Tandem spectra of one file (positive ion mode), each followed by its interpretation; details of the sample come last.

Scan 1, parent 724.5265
(203.1798,6%) <C15H23+>
(266.2844,6%) <C18H36N+>
(269.2264,5%) <C20H29+>
(279.2689,6%) <C19H35O+>
(361.2740,100%) <C23H37O3+>
(364.2616,71%)
(438.2981,3%)
(484.2816,12%) <C25H43NO6P+>
(583.5077,43%) <C39H67O3+>
(706.5176,6%) <C41H73NO6P+ loss of H2O>
(724.5251,95%) <C41H75NO7P+ precursor>
ID: Tentatively the lipid PE O-36:5 (C41H74NO7P, [M+H]+). Retention time: 397 s.

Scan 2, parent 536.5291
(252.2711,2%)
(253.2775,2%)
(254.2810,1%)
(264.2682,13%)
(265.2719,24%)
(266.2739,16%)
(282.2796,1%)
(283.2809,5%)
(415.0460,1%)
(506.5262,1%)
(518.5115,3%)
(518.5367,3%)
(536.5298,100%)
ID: Ion formula probably C35H68NO2+. The selected precursor is its M+2 isotope peak. Retention time: 427 s.

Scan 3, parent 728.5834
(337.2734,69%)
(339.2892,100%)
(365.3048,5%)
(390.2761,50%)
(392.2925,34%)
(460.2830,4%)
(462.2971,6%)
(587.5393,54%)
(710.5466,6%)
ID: Ranked ion formulas (unconfirmed): C45H78NO6+ (97% of fragment height). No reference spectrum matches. Retention time: 433 s.

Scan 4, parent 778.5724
(307.2984,1%)
(361.2721,5%) <C23H37O3+>
(387.2891,38%) <C25H39O3+>
(392.2924,17%)
(418.3072,3%) <C22H45NO4P+>
(510.2958,3%) <C27H45NO6P+>
(637.5530,15%)
(760.5585,2%)
(778.5728,100%) <C45H81NO7P+ precursor>
ID: Tentatively the lipid PE O-40:6 (C45H80NO7P, [M+H]+). Retention time: 437 s.

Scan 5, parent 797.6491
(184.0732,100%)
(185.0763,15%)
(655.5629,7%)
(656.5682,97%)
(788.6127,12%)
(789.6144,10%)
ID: Ion formula probably C46H90N2O6P+. Retention time: 439 s.

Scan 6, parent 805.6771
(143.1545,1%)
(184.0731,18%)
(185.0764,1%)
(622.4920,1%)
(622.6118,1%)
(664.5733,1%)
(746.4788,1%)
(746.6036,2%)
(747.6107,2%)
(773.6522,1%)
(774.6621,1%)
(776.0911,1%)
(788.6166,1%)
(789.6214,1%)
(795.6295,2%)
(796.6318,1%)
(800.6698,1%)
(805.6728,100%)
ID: Neutral losses: C3H9N to 746.6036. Small ions: 143.1545 C8H19N2+. No formula scored well. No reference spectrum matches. Retention time: 449 s.

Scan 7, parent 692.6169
(74.0972,6%) <C4H12N+>
(83.0868,1%)
(100.1131,26%) <C6H14N+>
(362.2715,1%)
(575.5622,3%)
(577.5388,1%)
(675.5639,1%)
(690.2952,1%)
(692.6166,100%) <C43H82NO5+ precursor>
ID: Likely formula C43H81NO5 ([M+H]+, ion C43H82NO5+). Retention time: 456 s.

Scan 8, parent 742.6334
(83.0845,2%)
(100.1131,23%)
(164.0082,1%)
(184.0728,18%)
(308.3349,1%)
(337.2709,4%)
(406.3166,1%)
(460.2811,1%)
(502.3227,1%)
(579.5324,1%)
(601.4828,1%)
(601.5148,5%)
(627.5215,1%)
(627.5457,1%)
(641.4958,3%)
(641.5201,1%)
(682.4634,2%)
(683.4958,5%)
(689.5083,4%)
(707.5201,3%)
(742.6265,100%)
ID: Small ions: 100.1131 C6H14N+, 83.0845 C6H11+. No formula scored well. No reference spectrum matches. Retention time: 457 s.

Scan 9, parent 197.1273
(58.0749,3%)
(112.0792,1%)
(113.0342,43%) <C4H5N2O2+ loss of C6H12>
(113.0623,6%)
(113.9551,7%)
(114.9518,4%)
(115.0845,1%)
(137.1017,5%)
(141.0895,2%)
(152.9257,5%)
(154.0973,2%)
(155.0806,45%) <C7H11N2O2+ loss of C3H6>
(155.0952,17%)
(155.9773,7%)
(197.1288,100%) <C10H17N2O2+ precursor>
ID: Likely formula C10H16N2O2 ([M+H]+, ion C10H17N2O2+). A better scan would help confirm this. Retention time: 458 s.

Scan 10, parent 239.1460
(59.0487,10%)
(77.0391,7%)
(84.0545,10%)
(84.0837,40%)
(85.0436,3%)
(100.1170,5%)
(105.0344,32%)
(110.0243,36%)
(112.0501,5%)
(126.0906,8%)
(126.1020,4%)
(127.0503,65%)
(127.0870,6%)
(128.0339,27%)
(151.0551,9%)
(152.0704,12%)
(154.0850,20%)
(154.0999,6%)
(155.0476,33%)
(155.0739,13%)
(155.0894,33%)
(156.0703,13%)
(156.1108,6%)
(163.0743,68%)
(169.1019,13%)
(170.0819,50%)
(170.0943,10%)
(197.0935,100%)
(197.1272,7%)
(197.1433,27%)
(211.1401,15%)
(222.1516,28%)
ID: Small ions: 77.0391 C6H5+, 59.0487 C3H7O+. No formula scored well. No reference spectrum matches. Retention time: 458 s.

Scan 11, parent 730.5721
(294.3143,2%)
(307.3001,2%) <C21H39O+>
(339.2897,48%) <C21H39O3+>
(392.2927,25%)
(462.2980,3%) <C23H45NO6P+>
(589.5560,14%) <C39H73O3+>
(712.5655,2%)
(730.5727,100%) <C41H81NO7P+ precursor>
ID: Tentatively the lipid PE O-36:2 (C41H80NO7P, [M+H]+). Retention time: 461 s.

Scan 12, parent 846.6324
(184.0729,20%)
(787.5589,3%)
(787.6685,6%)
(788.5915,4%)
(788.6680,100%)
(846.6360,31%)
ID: Ion formula probably C48H90NNaO7P+. A better scan would help confirm this. Some main peaks are unassigned, so the spectrum may be mixed. Retention time: 462 s.

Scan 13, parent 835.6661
(652.5992,11%)
(776.5906,20%) <C44H84NNaO6P+ loss of C3H9N>
(835.6628,100%) <C47H93N2NaO6P+ precursor>
ID: Lipid SM 42:2;O2 (C47H93N2O6P, [M+Na]+); chains and positions are not fixed. Retention time: 464 s.

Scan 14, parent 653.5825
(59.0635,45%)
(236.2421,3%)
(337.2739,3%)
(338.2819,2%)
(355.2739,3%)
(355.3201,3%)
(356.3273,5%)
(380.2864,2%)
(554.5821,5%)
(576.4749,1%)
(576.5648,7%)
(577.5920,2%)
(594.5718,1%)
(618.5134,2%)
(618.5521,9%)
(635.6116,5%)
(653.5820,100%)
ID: Ion formula probably C39H77N2O5+. A better scan would help confirm this. Retention time: 476 s.

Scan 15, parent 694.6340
(100.1133,18%)
(236.2380,4%)
(576.5707,4%) <C38H74NO2+>
(577.5724,22%) <C42H73+>
(579.5328,100%) <C37H71O4+>
(595.5845,8%) <C42H75O+ loss of CH9NO4>
(694.6322,68%) <C43H84NO5+ precursor>
ID: Ion formula probably C43H84NO5+. Retention time: 476 s.

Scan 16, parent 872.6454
(184.0736,3%)
(667.6058,1%)
(689.5789,4%)
(812.6633,1%)
(813.5751,17%) <C47H83NaO7P+ loss of C3H9N>
(814.6864,20%)
(872.6493,100%) <C50H92NNaO7P+ precursor>
ID: Ion formula C50H92NNaO7P+; adduct and structure open. Class: Glycerophospholipids. Retention time: 478 s.

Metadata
Source: Homo sapiens
Material: plasma
Treatment: rest
Clinical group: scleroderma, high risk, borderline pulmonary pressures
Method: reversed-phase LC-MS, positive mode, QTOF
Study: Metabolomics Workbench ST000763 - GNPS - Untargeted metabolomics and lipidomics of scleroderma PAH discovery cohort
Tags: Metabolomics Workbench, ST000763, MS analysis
